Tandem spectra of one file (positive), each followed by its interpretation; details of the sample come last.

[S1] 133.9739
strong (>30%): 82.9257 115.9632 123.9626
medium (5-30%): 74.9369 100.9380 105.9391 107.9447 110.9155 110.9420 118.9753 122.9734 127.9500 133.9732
Reads as inorganic or metal-containing ion. This scan alone may not settle the call. Confidence 0.78. Retention 14.7 min.

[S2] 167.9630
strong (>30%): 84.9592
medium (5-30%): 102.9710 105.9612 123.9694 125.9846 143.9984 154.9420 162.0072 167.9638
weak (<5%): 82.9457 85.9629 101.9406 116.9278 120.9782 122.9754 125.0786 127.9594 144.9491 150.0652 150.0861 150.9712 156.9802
Reads as inorganic or metal-containing ion. This scan alone may not settle the call. Confidence 0.78. Retention 14.7 min.

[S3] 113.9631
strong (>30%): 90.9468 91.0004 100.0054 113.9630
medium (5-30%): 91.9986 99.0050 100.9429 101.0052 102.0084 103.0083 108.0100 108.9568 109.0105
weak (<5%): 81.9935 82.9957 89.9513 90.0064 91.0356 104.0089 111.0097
Probably not a sample metabolite as such: iron adduct ion, FeC2H4NO+. This scan alone may not settle the call. Confidence 0.94. Retention 14.7 min.

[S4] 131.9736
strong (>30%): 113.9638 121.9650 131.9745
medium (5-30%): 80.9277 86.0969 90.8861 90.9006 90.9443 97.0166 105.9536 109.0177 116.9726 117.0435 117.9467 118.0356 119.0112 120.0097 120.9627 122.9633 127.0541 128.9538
Probably not a sample metabolite as such: iron adduct ion, FeC2H6NO2+. This scan alone may not settle the call. Confidence 0.95. Retention 14.8 min.

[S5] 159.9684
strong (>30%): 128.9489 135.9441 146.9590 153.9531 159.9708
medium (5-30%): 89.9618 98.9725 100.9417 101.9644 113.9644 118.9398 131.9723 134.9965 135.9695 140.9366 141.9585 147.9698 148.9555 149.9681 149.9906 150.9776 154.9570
Reads as inorganic or metal-containing ion. This scan alone may not settle the call. Confidence 0.78. Retention 14.8 min.

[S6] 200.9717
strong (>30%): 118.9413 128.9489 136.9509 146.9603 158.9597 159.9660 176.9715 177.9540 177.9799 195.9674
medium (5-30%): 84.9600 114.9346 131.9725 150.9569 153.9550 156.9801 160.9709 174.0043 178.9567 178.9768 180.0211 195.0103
Reads as inorganic or metal-containing ion. Confidence 0.80. Retention 14.8 min.

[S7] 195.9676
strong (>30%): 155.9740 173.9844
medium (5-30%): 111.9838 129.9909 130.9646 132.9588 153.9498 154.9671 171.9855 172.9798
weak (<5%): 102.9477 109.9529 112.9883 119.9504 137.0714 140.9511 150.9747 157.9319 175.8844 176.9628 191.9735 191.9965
Reads as inorganic or metal-containing ion. This scan alone may not settle the call. Confidence 0.74. Retention 14.8 min.

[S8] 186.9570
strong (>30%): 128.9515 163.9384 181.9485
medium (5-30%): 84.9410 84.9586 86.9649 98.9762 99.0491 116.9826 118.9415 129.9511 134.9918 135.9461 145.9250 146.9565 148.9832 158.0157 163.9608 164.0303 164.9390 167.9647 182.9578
Reads as inorganic or metal-containing ion. This scan alone may not settle the call. Confidence 0.78. Retention 14.8 min.

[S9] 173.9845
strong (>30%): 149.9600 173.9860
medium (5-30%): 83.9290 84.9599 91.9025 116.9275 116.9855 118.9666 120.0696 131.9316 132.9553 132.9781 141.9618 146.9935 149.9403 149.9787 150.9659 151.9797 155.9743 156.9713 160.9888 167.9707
Reads as inorganic or metal-containing ion. This scan alone may not settle the call. Confidence 0.78. Retention 14.9 min.

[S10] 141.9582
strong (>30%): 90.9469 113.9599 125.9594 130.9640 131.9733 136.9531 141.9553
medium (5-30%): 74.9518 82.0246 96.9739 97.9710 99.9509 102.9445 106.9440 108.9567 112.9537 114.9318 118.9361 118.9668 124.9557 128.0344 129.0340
Reads as inorganic or metal-containing ion. Confidence 0.80. Retention 14.9 min.

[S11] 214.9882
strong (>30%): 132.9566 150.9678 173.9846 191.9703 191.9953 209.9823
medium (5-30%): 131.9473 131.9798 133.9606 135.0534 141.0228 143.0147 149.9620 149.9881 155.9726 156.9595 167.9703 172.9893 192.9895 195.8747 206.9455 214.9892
Reads as inorganic or metal-containing ion. This scan alone may not settle the call. Confidence 0.78. Retention 14.9 min.

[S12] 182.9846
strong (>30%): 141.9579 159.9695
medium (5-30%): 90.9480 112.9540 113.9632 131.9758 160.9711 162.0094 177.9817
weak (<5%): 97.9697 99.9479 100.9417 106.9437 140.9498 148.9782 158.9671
Reads as inorganic or metal-containing ion. Confidence 0.80. Retention 14.9 min.

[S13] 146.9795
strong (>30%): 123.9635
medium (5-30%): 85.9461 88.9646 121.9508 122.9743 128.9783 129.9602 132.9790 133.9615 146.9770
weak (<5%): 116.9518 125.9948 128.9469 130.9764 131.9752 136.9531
Reads as inorganic or metal-containing ion. This scan alone may not settle the call. Confidence 0.75. Retention 14.9 min.

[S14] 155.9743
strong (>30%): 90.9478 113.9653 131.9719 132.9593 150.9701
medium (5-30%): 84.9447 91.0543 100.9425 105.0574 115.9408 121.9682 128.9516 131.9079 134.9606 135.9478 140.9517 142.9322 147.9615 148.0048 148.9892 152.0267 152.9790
Probably not a sample metabolite as such: iron adduct ion, FeC4H6NO2+. This scan alone may not settle the call. Confidence 0.95. Retention 14.9 min.

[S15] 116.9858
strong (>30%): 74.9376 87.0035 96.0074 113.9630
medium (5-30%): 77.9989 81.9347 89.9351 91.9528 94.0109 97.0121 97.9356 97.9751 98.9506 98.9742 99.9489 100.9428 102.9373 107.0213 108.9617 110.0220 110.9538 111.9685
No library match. No formula scored well. Mass differences fit H2O to 98.9742, C3H6 to 74.9376. Retention 15.0 min.

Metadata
Organism or sample type: Citrus medica
Acquired on: maXis 4G
Preparation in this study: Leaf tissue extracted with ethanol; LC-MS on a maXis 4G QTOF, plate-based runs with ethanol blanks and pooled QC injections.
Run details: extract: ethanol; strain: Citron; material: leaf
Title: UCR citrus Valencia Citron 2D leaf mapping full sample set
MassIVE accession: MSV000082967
